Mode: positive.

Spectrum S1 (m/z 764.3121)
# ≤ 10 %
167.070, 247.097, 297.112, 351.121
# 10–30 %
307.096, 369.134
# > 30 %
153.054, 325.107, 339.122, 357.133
Tentatively COc1cc(C(O)C(CO)Oc2c(OC)cc(C3Oc4c(OC)cc(C=CCO)cc4C3COC3OC(CO)C(O)C(O)C3O)cc2OC)ccc1O or a related isomer (C37H46O16, [M+NH4]+). Retention time: 4.6 min.
Structure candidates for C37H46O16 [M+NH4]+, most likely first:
  COc1cc(C(O)C(CO)Oc2c(OC)cc(C3Oc4c(OC)cc(C=CCO)cc4C3COC3OC(CO)C(O)C(O)C3O)cc2OC)ccc1O, p=13%
  COc1cc(C(O)C(CO)Oc2c(OC)cc(C3Oc4c(OC)cc(C=CCO)cc4C3CO)cc2OC)ccc1OC1OC(CO)C(O)C(O)C1O (in silico), p=3%
  something else, p=84%
Annotated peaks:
  153.054 C8H9O3+
  167.070 C9H11O3+
  247.097 C14H15O4+
  297.112 C18H17O4+
  307.096 C19H15O4+
  325.107 C19H17O5+
  339.122 C20H19O5+
  357.133 C20H21O6+

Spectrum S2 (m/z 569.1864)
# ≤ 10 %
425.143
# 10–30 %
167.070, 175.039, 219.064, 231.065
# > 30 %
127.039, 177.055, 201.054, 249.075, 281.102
Likely formula C26H32O14 ([M+H]+, ion C26H33O14+). Retention time: 4.6 min.
Annotated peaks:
  167.070 C9H11O3+
  175.039 C10H7O3+
  177.055 C10H9O3+
  201.054 C12H9O3+
  231.065 C13H11O4+
  249.075 C13H13O5+
  281.102 C14H17O6+
  425.143 C20H25O10+

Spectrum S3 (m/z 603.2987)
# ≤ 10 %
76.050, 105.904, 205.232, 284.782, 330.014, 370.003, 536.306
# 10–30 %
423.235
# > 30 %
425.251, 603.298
Likely formula C27H48O13 ([M+Na]+, ion C27H48NaO13+). This scan alone may not settle the call. Retention time: 4.6 min.
Structure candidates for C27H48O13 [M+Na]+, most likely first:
  C=CC(C)(CCC=C(C)CCC(OC1OC(CO)C(O)C(O)C1O)C(C)(C)O)OC1OC(CO)C(O)C(O)C1O (in silico), p=11%
  C=CC(C)(CCC=C(C)CCC(O)C(C)(C)OC1OC(CO)C(O)C(O)C1O)OC1OC(CO)C(O)C(O)C1O (in silico), p=4%
  something else, p=85%
Annotated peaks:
  423.235 C21H36NaO7+
  425.251 C21H38NaO7+
  603.298 precursor

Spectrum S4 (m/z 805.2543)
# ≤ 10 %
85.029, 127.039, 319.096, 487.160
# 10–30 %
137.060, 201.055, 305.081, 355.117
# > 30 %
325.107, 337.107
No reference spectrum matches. Formula: undetermined. By mass alone: 137.060 C8H9O2+. Retention time: 4.6 min.

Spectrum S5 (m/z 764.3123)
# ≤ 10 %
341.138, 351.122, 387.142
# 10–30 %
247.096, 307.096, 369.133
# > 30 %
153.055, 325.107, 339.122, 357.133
Tentatively COc1cc(C(O)C(CO)Oc2c(OC)cc(C3Oc4c(OC)cc(C=CCO)cc4C3COC3OC(CO)C(O)C(O)C3O)cc2OC)ccc1O or a related isomer (C37H46O16, [M+NH4]+). Class: 2-arylbenzofuran flavonoids. Retention time: 4.7 min.
Structure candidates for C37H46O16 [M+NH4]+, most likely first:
  COc1cc(C(O)C(CO)Oc2c(OC)cc(C3Oc4c(OC)cc(C=CCO)cc4C3COC3OC(CO)C(O)C(O)C3O)cc2OC)ccc1O, p=13%
  COc1cc(C(O)C(CO)Oc2c(OC)cc(C3Oc4c(OC)cc(C=CCO)cc4C3CO)cc2OC)ccc1OC1OC(CO)C(O)C(O)C1O (in silico), p=3%
  something else, p=84%
Annotated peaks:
  153.055 C8H9O3+
  247.096 C14H15O4+
  307.096 C19H15O4+
  325.107 C19H17O5+
  339.122 C20H19O5+
  341.138 C20H21O5+
  351.122 C21H19O5+
  357.133 C20H21O6+
  369.133 C21H21O6+

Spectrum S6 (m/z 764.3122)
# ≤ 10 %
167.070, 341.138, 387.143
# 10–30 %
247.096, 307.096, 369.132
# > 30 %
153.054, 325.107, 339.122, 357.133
Tentatively COc1cc(C(O)C(CO)Oc2c(OC)cc(C3Oc4c(OC)cc(C=CCO)cc4C3COC3OC(CO)C(O)C(O)C3O)cc2OC)ccc1O or a related isomer (C37H46O16, [M+NH4]+). Class: 2-arylbenzofuran flavonoids. Retention time: 4.7 min.
Structure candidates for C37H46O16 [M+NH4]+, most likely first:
  COc1cc(C(O)C(CO)Oc2c(OC)cc(C3Oc4c(OC)cc(C=CCO)cc4C3COC3OC(CO)C(O)C(O)C3O)cc2OC)ccc1O, p=13%
  COc1cc(C(O)C(CO)Oc2c(OC)cc(C3Oc4c(OC)cc(C=CCO)cc4C3CO)cc2OC)ccc1OC1OC(CO)C(O)C(O)C1O (in silico), p=3%
  something else, p=84%
Annotated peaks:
  153.054 C8H9O3+
  167.070 C9H11O3+
  247.096 C14H15O4+
  307.096 C19H15O4+
  325.107 C19H17O5+
  339.122 C20H19O5+
  341.138 C20H21O5+
  357.133 C20H21O6+
  369.132 C21H21O6+
  387.143 C21H23O7+

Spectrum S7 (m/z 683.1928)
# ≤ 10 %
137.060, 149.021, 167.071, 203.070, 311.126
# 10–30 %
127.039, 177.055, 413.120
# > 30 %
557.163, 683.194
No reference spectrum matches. Formula: undetermined. By mass alone: 167.071 C9H11O3+, 137.060 C8H9O2+. Retention time: 4.7 min.

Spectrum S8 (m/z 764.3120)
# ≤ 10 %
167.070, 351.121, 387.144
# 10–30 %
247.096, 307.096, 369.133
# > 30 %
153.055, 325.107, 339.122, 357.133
Tentatively COc1cc(C(O)C(CO)Oc2c(OC)cc(C3Oc4c(OC)cc(C=CCO)cc4C3COC3OC(CO)C(O)C(O)C3O)cc2OC)ccc1O or a related isomer (C37H46O16, [M+NH4]+). Retention time: 4.7 min.
Structure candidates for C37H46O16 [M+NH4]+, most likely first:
  COc1cc(C(O)C(CO)Oc2c(OC)cc(C3Oc4c(OC)cc(C=CCO)cc4C3COC3OC(CO)C(O)C(O)C3O)cc2OC)ccc1O, p=13%
  COc1cc(C(O)C(CO)Oc2c(OC)cc(C3Oc4c(OC)cc(C=CCO)cc4C3CO)cc2OC)ccc1OC1OC(CO)C(O)C(O)C1O (in silico), p=3%
  something else, p=84%
Annotated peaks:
  153.055 C8H9O3+
  167.070 C9H11O3+
  247.096 C14H15O4+
  307.096 C19H15O4+
  325.107 C19H17O5+
  339.122 C20H19O5+
  357.133 C20H21O6+
  369.133 C21H21O6+
  387.144 C21H23O7+

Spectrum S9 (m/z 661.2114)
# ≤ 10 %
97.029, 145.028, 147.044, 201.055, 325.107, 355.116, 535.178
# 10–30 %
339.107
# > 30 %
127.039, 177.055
Tentative composition C32H37O15+. Retention time: 4.7 min.
Annotated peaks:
  97.029 C5H5O2+
  145.028 C9H5O2+
  147.044 C9H7O2+
  177.055 C10H9O3+
  201.055 C12H9O3+
  325.107 C19H17O5+
  339.107 C16H19O8+

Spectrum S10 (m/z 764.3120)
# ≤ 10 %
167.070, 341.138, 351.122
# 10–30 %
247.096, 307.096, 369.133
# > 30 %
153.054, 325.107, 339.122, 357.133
Tentatively COc1cc(C(O)C(CO)Oc2c(OC)cc(C3Oc4c(OC)cc(C=CCO)cc4C3COC3OC(CO)C(O)C(O)C3O)cc2OC)ccc1O or a related isomer (C37H46O16, [M+NH4]+). Retention time: 4.7 min.
Structure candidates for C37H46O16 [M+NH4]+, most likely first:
  COc1cc(C(O)C(CO)Oc2c(OC)cc(C3Oc4c(OC)cc(C=CCO)cc4C3COC3OC(CO)C(O)C(O)C3O)cc2OC)ccc1O, p=13%
  COc1cc(C(O)C(CO)Oc2c(OC)cc(C3Oc4c(OC)cc(C=CCO)cc4C3CO)cc2OC)ccc1OC1OC(CO)C(O)C(O)C1O (in silico), p=3%
  something else, p=84%
Annotated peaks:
  153.054 C8H9O3+
  167.070 C9H11O3+
  247.096 C14H15O4+
  307.096 C19H15O4+
  325.107 C19H17O5+
  339.122 C20H19O5+
  341.138 C20H21O5+
  351.122 C21H19O5+
  357.133 C20H21O6+
  369.133 C21H21O6+

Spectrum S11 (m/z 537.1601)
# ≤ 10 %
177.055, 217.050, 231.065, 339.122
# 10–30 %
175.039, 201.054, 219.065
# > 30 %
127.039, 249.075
Likely formula C25H28O13 ([M+H]+, ion C25H29O13+). Retention time: 4.7 min.
Annotated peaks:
  175.039 C10H7O3+
  177.055 C10H9O3+
  201.054 C12H9O3+
  217.050 C12H9O4+
  219.065 C12H11O4+
  231.065 C13H11O4+
  249.075 C13H13O5+
  339.122 C20H19O5+

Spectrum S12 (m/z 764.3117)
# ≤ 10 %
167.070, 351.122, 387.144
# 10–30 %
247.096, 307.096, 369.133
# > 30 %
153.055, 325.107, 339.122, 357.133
Tentatively COc1cc(C(O)C(CO)Oc2c(OC)cc(C3Oc4c(OC)cc(C=CCO)cc4C3COC3OC(CO)C(O)C(O)C3O)cc2OC)ccc1O or a related isomer (C37H46O16, [M+NH4]+). Class: 2-arylbenzofuran flavonoids. Retention time: 4.7 min.
Structure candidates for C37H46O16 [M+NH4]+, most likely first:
  COc1cc(C(O)C(CO)Oc2c(OC)cc(C3Oc4c(OC)cc(C=CCO)cc4C3COC3OC(CO)C(O)C(O)C3O)cc2OC)ccc1O, p=13%
  COc1cc(C(O)C(CO)Oc2c(OC)cc(C3Oc4c(OC)cc(C=CCO)cc4C3CO)cc2OC)ccc1OC1OC(CO)C(O)C(O)C1O (in silico), p=3%
  something else, p=84%
Annotated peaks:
  153.055 C8H9O3+
  167.070 C9H11O3+
  247.096 C14H15O4+
  307.096 C19H15O4+
  325.107 C19H17O5+
  339.122 C20H19O5+
  351.122 C21H19O5+
  357.133 C20H21O6+
  369.133 C21H21O6+
  387.144 C21H23O7+

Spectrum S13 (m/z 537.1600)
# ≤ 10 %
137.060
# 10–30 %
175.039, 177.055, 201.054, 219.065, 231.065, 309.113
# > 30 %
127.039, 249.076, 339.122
Likely formula C25H28O13 ([M+H]+, ion C25H29O13+). Retention time: 4.7 min.
Annotated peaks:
  137.060 C8H9O2+
  175.039 C10H7O3+
  177.055 C10H9O3+
  201.054 C12H9O3+
  219.065 C12H11O4+
  231.065 C13H11O4+
  249.076 C13H13O5+
  309.113 C19H17O4+
  339.122 C20H19O5+

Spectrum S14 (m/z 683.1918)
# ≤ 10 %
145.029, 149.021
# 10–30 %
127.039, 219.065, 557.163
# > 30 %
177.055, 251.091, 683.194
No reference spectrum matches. Formula candidates: C25H41NaO18P+ 0.58. The first would be C25H41O18P as [M+Na]+. Under C25H41NaO18P+: fragment formulas: 557.163 C21H34O15P+, 251.091 C13H15O5+, 219.065 C12H11O4+, 177.055 C10H9O3+, 145.029 C9H5O2+. Retention time: 4.7 min.

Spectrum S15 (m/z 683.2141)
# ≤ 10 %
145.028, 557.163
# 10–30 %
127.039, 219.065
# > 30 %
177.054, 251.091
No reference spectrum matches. Formula candidates: C29H40NaO17+ 0.42. Retention time: 4.8 min.

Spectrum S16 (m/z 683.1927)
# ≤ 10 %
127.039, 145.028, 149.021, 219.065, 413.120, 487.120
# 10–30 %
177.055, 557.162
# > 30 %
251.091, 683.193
Tentative composition C29H35N2O17+. This ion alone may not settle the call. Retention time: 4.8 min.
Annotated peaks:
  145.028 C9H5O2+
  177.055 C10H9O3+
  219.065 C12H11O4+
  251.091 C13H15O5+
  413.120 C17H21N2O10+
  487.120 C19H23N2O13+
  557.162 C23H29N2O14+
  683.193 precursor

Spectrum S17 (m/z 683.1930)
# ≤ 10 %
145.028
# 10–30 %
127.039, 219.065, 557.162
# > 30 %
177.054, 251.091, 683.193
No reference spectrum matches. Formula candidates: C29H35N2O17+ 0.55; C32H36NaO15+ 0.12. Under C29H35N2O17+: fragments: 557.162 C23H29N2O14+, 251.091 C13H15O5+, 219.065 C12H11O4+, 177.054 C10H9O3+. Retention time: 4.8 min.

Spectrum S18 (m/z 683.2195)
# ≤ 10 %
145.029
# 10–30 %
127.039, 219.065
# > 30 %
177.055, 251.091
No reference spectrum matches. Formula candidates: C31H39O17+ 0.50. Retention time: 4.8 min.

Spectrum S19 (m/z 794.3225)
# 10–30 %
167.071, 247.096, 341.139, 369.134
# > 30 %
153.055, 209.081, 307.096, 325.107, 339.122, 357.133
Tentatively COc1cc(C(O)C(CO)Oc2c(OC)cc(C3OC(c4cc(OC)c(O)c(OC)c4)C4COCC34)cc2OC)ccc1OC1OC(CO)C(O)C(O)C1O or a related isomer (C38H48O17, [M+NH4]+). Retention time: 4.8 min.
Annotated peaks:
  153.055 C8H9O3+
  167.071 C9H11O3+
  209.081 C11H13O4+
  247.096 C14H15O4+
  307.096 C19H15O4+
  325.107 C19H17O5+
  339.122 C20H19O5+
  341.139 C20H21O5+
  357.133 C20H21O6+
  369.134 C21H21O6+

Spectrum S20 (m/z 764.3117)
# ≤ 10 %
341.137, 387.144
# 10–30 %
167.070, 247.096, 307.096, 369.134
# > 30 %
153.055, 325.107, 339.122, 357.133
Tentatively COc1cc(C(O)C(CO)Oc2c(OC)cc(C3Oc4c(OC)cc(C=CCO)cc4C3COC3OC(CO)C(O)C(O)C3O)cc2OC)ccc1O or a related isomer (C37H46O16, [M+NH4]+). Retention time: 4.8 min.
Structure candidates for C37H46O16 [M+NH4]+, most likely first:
  COc1cc(C(O)C(CO)Oc2c(OC)cc(C3Oc4c(OC)cc(C=CCO)cc4C3COC3OC(CO)C(O)C(O)C3O)cc2OC)ccc1O, p=13%
  COc1cc(C(O)C(CO)Oc2c(OC)cc(C3Oc4c(OC)cc(C=CCO)cc4C3CO)cc2OC)ccc1OC1OC(CO)C(O)C(O)C1O (in silico), p=3%
  something else, p=84%
Annotated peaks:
  153.055 C8H9O3+
  167.070 C9H11O3+
  247.096 C14H15O4+
  307.096 C19H15O4+
  325.107 C19H17O5+
  339.122 C20H19O5+
  357.133 C20H21O6+
  369.134 C21H21O6+
  387.144 C21H23O7+

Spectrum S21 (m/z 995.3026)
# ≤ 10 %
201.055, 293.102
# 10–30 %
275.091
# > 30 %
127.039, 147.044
Tentative composition C45H55O25+. This ion alone may not settle the call. Retention time: 4.9 min.
Annotated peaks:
  147.044 C9H7O2+
  275.091 C15H15O5+
  293.102 C15H17O6+

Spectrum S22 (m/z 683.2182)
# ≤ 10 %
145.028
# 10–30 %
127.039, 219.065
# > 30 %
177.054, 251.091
Tentative composition C31H39O17+. This scan alone may not settle the call. Retention time: 4.9 min.
Annotated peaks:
  145.028 C9H5O2+
  177.054 C10H9O3+
  219.065 C12H11O4+
  251.091 C13H15O5+

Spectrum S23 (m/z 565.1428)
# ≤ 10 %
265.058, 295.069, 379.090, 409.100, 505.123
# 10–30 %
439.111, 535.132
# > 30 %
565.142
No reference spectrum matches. Formula candidates: C21H30N2O14P+ 0.18; C26H26N2NaO11+ 0.09. Neutral losses: CH2O to 535.132. Retention time: 4.9 min.

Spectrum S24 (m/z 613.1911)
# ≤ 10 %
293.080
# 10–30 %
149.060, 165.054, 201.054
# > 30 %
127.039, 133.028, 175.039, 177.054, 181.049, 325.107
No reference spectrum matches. Formula candidates: C31H33O13+ 0.79. The first would be C31H32O13 as [M+H]+. Under C31H33O13+: main product ions: 325.107 C19H17O5+, 293.080 C18H13O4+, 201.054 C12H9O3+, 181.049 C9H9O4+, 177.054 C10H9O3+, 175.039 C10H7O3+, 165.054 C9H9O3+, 149.060 C9H9O2+, 133.028 C8H5O2+. Retention time: 4.9 min.

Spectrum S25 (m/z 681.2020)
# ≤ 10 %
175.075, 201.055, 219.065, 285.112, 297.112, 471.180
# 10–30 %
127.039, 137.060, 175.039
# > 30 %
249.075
Likely formula C31H36O17 ([M+H]+, ion C31H37O17+). This scan alone may not settle the call. Retention time: 4.9 min.
Annotated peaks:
  137.060 C8H9O2+
  175.039 C10H7O3+
  175.075 C11H11O2+
  201.055 C12H9O3+
  219.065 C12H11O4+
  249.075 C13H13O5+
  285.112 C17H17O4+
  297.112 C18H17O4+
  471.180 C29H27O6+

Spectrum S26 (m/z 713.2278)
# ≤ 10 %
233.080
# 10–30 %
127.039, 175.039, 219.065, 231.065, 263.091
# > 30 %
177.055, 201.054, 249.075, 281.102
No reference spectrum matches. Formula candidates: C32H41O18+ 0.84. The first would be C32H40O18 as [M+H]+. Under C32H41O18+: assigned ions: 281.102 C14H17O6+, 263.091 C14H15O5+, 249.075 C13H13O5+, 231.065 C13H11O4+, 219.065 C12H11O4+, 201.054 C12H9O3+, 177.055 C10H9O3+, 175.039 C10H7O3+. Retention time: 4.9 min.

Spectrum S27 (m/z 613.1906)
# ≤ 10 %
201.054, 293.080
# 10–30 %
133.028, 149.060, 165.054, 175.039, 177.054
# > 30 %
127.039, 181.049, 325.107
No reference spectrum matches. Formula candidates: C31H33O13+ 0.70. The first would be C31H32O13 as [M+H]+. Under C31H33O13+: fragment formulas: 325.107 C19H17O5+, 293.080 C18H13O4+, 201.054 C12H9O3+, 181.049 C9H9O4+, 177.054 C10H9O3+, 175.039 C10H7O3+, 165.054 C9H9O3+, 149.060 C9H9O2+, 133.028 C8H5O2+. Retention time: 4.9 min.

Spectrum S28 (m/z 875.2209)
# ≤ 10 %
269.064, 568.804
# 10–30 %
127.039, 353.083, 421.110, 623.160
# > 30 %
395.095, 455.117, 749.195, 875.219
Likely formula C38H44O22 ([M+Na]+, ion C38H44NaO22+). This scan alone may not settle the call. Retention time: 4.9 min.
Annotated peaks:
  395.095 C16H20NaO10+
  421.110 C18H22NaO10+
  455.117 C18H24NaO12+
  875.219 precursor

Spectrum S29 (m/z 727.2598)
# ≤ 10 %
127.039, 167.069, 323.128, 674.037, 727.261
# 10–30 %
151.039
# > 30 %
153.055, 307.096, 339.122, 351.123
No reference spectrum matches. Formula: undetermined. By mass alone: 153.055 C8H9O3+. Retention time: 4.9 min.

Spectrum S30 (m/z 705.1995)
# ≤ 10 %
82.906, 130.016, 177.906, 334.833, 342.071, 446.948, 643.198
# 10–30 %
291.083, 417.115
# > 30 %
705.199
Tentative composition C31H38NaO17+. Retention time: 5.0 min.
Annotated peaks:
  291.083 C13H16NaO6+
  342.071 C16H15NaO7+•
  417.115 C19H22NaO9+
  643.198 C30H36NaO14+
  705.199 precursor

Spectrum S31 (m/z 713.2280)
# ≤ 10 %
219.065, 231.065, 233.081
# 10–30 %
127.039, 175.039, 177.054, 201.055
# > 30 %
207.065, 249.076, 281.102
Tentative composition C32H41O18+. This ion alone may not settle the call. Retention time: 5.0 min.
Annotated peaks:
  175.039 C10H7O3+
  177.054 C10H9O3+
  201.055 C12H9O3+
  207.065 C11H11O4+
  231.065 C13H11O4+
  249.076 C13H13O5+
  281.102 C14H17O6+

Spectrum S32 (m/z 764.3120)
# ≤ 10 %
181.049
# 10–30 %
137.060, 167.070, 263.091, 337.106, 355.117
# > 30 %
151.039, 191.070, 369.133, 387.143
Tentatively COc1cc(C2OC(c3cc(OC)c(OC(CO)C(O)c4ccc(OC5OC(CO)C(O)C(O)C5O)c(OC)c4)c(OC)c3)C3COCC23)ccc1O or a related isomer (C37H46O16, [M+NH4]+). Retention time: 5.0 min.
Annotated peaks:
  137.060 C8H9O2+
  151.039 C8H7O3+
  167.070 C9H11O3+
  181.049 C9H9O4+
  191.070 C11H11O3+
  263.091 C14H15O5+
  337.106 C20H17O5+
  355.117 C20H19O6+
  369.133 C21H21O6+
  387.143 C21H23O7+

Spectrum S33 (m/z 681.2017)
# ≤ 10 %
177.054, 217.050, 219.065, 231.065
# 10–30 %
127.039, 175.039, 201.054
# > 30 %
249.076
Tentative composition C29H38NaO17+. This ion alone may not settle the call. Retention time: 5.0 min.
Annotated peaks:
  175.039 C10H7O3+
  177.054 C10H9O3+
  201.054 C12H9O3+
  217.050 C12H9O4+
  219.065 C12H11O4+
  231.065 C13H11O4+
  249.076 C13H13O5+

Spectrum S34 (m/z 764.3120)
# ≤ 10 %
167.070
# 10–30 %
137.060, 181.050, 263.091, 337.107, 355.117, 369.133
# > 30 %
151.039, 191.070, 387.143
Tentatively COc1cc(C2OC(c3cc(OC)c(OC(CO)C(O)c4ccc(OC5OC(CO)C(O)C(O)C5O)c(OC)c4)c(OC)c3)C3COCC23)ccc1O or a related isomer (C37H46O16, [M+NH4]+). Retention time: 5.0 min.
Annotated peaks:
  137.060 C8H9O2+
  151.039 C8H7O3+
  167.070 C9H11O3+
  181.050 C9H9O4+
  191.070 C11H11O3+
  263.091 C14H15O5+
  337.107 C20H17O5+
  355.117 C20H19O6+
  369.133 C21H21O6+
  387.143 C21H23O7+

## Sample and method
Species: Saponaria officinalis
MS platform: Orbitrap Fusion
Setting: botanical garden, adult live plants
Material: stem
Dataset: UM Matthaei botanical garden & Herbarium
